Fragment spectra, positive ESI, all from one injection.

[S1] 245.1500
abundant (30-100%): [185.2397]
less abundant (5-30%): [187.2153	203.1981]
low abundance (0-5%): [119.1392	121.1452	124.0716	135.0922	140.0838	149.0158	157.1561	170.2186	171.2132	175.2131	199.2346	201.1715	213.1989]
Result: Composition C14H22NaO2+; not identified further. Another ion of the same compound would help confirm this. Some main peaks are unassigned, so the spectrum may be mixed. Observed at 7.1 min.

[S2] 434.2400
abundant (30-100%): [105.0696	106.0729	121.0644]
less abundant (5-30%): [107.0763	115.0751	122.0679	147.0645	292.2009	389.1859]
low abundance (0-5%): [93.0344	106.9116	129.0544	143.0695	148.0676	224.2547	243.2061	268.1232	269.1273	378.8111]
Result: Tentative formulas, best first: C19H37N3O6P+, score 0.25. By mass alone: 121.0644 C8H9O+, 115.0751 C6H11O2+, 105.0696 C8H9+. Observed at 7.2 min.

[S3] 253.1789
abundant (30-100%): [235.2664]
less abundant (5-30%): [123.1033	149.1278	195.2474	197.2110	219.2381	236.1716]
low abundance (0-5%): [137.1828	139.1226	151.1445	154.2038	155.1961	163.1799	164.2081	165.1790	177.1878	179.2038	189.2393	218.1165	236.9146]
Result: Composition C15H25O3+; not identified further. A better scan would help confirm this. Some main peaks are unassigned, so the spectrum may be mixed. Observed at 7.2 min.

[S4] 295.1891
abundant (30-100%): [95.0854 [C7H11+]	109.1011 [C8H13+]	123.0802 [C8H11O+]	137.0956 [C9H13O+]	149.1323 [C11H17+]	277.2156	295.1881 [C17H27O4+ precursor]]
less abundant (5-30%): [97.0646 [C6H9O+]	107.0855 [C8H11+]	111.0802 [C7H11O+]	121.1008 [C9H13+]	123.1166 [C9H15+]	125.0959 [C8H13O+]	139.1114 [C9H15O+]	155.1061 [C9H15O2+]	159.1161 [C12H15+]	163.1480 [C12H19+]	211.1070	235.2053	238.2163	249.2214	259.2043]
Result: Composition C17H27O4+; not identified further. Observed at 7.2 min.

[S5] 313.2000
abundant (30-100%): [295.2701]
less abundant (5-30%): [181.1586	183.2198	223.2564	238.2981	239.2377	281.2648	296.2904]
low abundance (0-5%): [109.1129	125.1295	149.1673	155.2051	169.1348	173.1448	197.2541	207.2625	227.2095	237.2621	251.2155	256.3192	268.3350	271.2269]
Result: Ion formula probably C17H29O5+. A better scan would help confirm this. Some main peaks are unassigned, so the spectrum may be mixed. Observed at 7.3 min.

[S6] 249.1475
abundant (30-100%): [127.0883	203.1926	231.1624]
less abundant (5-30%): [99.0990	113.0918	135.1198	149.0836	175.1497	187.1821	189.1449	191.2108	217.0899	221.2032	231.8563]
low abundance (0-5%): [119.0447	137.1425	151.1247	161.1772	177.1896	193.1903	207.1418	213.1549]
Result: Composition C15H21O3+; not identified further. A better scan would help confirm this. Some main peaks are unassigned, so the spectrum may be mixed. Observed at 7.5 min.

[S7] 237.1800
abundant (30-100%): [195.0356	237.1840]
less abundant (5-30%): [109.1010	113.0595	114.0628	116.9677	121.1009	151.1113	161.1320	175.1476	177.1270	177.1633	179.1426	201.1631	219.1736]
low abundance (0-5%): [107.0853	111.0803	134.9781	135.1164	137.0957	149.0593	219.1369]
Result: Unknown. Observed at 7.5 min.

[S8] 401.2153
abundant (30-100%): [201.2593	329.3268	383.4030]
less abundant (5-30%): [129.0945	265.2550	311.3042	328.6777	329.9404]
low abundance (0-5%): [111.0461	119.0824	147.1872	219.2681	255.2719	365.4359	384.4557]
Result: Composition C20H33O8+; not identified further. A better scan would help confirm this. Some main peaks are unassigned, so the spectrum may be mixed. Observed at 7.5 min.

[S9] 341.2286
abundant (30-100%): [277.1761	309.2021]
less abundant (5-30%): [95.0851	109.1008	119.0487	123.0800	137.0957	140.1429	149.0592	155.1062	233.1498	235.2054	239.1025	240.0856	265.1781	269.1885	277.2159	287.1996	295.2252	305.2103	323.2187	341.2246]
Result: Mass differences fit CH4O to 309.2021. By mass alone: 140.1429 C9H18N+, 137.0957 C9H13O+, 123.0800 C8H11O+, 109.1008 C8H13+, 95.0851 C7H11+. Observed at 7.5 min.

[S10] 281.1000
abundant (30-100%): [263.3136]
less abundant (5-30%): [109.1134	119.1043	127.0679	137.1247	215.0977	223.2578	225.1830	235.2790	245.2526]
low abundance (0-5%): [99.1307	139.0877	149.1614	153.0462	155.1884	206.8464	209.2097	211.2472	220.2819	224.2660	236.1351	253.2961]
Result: Composition C14H17O6+; not identified further. A better scan would help confirm this. Some main peaks are unassigned, so the spectrum may be mixed. Observed at 7.6 min.

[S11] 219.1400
abundant (30-100%): [219.1373 [C14H19O2+ precursor]]
less abundant (5-30%): [149.0593 [C9H9O2+ (loss of C5H10)]	201.1269 [C14H17O+ (loss of H2O)]]
low abundance (0-5%): [107.0853 [C8H11+]	119.0853 [C9H11+]	135.0800 [C9H11O+ (loss of C5H8O)]	145.0645 [C10H9O+ (loss of C4H10O)]	145.1008 [C11H13+ (loss of C3H6O2)]	149.0956 [C10H13O+ (loss of C4H6O)]	159.1164 [C12H15+ (loss of C2H4O2)]	161.0954 [C11H13O+ (loss of C3H6O)]	161.1322 [C12H17+ (loss of C2H2O2)]	163.0749 [C10H11O2+ (loss of C4H8)]	163.1111 [C11H15O+ (loss of C3H4O)]	173.0955 [C12H13O+ (loss of C2H6O)]	175.1109 [C12H15O+ (loss of C2H4O)]	177.0907 [C11H13O2+ (loss of C3H6)]	177.1269 [C12H17O+ (loss of C2H2O)]	177.1632	191.1063 [C12H15O2+ (loss of C2H4)]	191.1422 [C13H19O+ (loss of CO)]	201.1630]
Result: Ion C14H19O2+, likely [M+H]+ of C14H18O2; structure open. Observed at 7.7 min.

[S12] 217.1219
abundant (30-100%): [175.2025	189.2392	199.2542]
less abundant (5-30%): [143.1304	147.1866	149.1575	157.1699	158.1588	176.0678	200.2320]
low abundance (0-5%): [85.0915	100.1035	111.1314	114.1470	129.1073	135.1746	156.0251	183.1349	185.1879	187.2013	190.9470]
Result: Ion formula probably C14H17O2+. A better scan would help confirm this. Some main peaks are unassigned, so the spectrum may be mixed. Observed at 7.8 min.

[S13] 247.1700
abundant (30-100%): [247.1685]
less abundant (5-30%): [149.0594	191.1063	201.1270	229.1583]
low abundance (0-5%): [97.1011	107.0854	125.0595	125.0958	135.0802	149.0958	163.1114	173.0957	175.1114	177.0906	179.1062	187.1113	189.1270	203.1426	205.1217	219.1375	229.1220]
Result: By mass alone: 163.1114 C11H15O+, 149.0958 C10H13O+, 135.0802 C9H11O+, 125.0958 C8H13O+, 107.0854 C8H11+, 97.1011 C7H13+. Observed at 7.9 min.

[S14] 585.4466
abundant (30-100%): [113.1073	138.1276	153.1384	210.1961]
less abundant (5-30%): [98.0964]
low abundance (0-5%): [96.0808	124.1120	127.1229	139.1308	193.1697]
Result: By mass alone: 153.1384 C9H17N2+, 138.1276 C9H16N+, 113.1073 C6H13N2+, 98.0964 C6H12N+. Observed at 8.0 min.

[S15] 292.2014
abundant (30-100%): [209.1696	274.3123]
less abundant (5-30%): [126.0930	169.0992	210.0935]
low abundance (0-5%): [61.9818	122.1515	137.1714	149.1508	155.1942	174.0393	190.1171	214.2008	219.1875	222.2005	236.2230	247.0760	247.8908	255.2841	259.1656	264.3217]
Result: Ion formula probably C16H26N3O2+. A better scan would help confirm this. Some main peaks are unassigned, so the spectrum may be mixed. Observed at 8.0 min.

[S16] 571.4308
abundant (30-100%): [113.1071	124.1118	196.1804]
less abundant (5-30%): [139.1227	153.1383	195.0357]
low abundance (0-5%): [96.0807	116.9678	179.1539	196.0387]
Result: Tentative formulas, best first: C32H55N6O3+, score 0.08. By mass alone: 153.1383 C9H17N2+, 139.1227 C8H15N2+, 124.1118 C8H14N+, 113.1071 C6H13N2+. Observed at 8.2 min.

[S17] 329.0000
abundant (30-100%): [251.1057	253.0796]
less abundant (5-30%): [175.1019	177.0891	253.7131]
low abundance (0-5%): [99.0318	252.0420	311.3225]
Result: Composition C10H14KN2O4S2+; not identified further. A better scan would help confirm this. Some main peaks are unassigned, so the spectrum may be mixed. Observed at 8.4 min.

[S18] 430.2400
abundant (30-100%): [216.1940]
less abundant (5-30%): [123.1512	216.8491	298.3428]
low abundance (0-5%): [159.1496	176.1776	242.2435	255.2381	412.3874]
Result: Composition C21H36NO8+; not identified further. A better scan would help confirm this. Observed at 8.6 min.

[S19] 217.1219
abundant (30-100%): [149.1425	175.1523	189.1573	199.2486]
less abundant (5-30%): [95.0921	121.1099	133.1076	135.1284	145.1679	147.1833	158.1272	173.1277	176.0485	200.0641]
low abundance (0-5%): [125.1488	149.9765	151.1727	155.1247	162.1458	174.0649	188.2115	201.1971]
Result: Ion formula probably C14H17O2+. A better scan would help confirm this. Some main peaks are unassigned, so the spectrum may be mixed. Observed at 8.8 min.

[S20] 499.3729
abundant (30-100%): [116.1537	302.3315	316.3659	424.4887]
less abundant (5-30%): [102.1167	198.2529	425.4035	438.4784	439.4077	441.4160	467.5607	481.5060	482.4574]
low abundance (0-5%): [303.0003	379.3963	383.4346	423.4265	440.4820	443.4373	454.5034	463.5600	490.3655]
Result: Composition C27H51N2O6+; not identified further. A better scan would help confirm this. Observed at 8.8 min.

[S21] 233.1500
abundant (30-100%): [135.0802 [C9H11O+ (loss of C6H10O)]	149.0595 [C9H9O2+ (loss of C6H12)]	215.1428 [C15H19O+ (loss of H2O)]	233.1532 [C15H21O2+ precursor]]
less abundant (5-30%): [107.0491 [C7H7O+]	149.0959 [C10H13O+ (loss of C5H8O)]	159.0802 [C11H11O+ (loss of C4H10O)]	163.0751 [C10H11O2+ (loss of C5H10)]	173.0959 [C12H13O+ (loss of C3H8O)]	175.1116 [C12H15O+ (loss of C3H6O)]	177.0907 [C11H13O2+ (loss of C4H8)]	187.1115 [C13H15O+ (loss of C2H6O)]	191.1064 [C12H15O2+ (loss of C3H6)]	205.1220 [C13H17O2+ (loss of C2H4)]	205.1584 [C14H21O+ (loss of CO)]]
low abundance (0-5%): [147.0803 [C10H11O+ (loss of C5H10O)]	159.1165 [C12H15+ (loss of C3H6O2)]	161.0959 [C11H13O+ (loss of C4H8O)]	177.1272 [C12H17O+ (loss of C3H4O)]	189.1270	205.0857	215.1059]
Result: Ion C15H21O2+, likely [M+H]+ of C15H20O2; structure open. Observed at 8.8 min.

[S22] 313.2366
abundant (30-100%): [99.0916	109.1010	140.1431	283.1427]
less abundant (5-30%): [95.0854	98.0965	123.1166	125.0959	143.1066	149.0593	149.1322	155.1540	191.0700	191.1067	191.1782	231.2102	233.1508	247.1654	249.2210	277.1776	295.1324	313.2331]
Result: Ion formula probably C18H33O4+. The call may need more than this one scan. Observed at 8.9 min.

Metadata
Organism: Homo sapiens
Acquired on: LTQ Orbitrap Velos
Method: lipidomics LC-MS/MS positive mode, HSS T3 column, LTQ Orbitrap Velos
Material: primary human airway epithelial cells
Treatment: icMERS-CoV infection
Time: 36 h
Dataset: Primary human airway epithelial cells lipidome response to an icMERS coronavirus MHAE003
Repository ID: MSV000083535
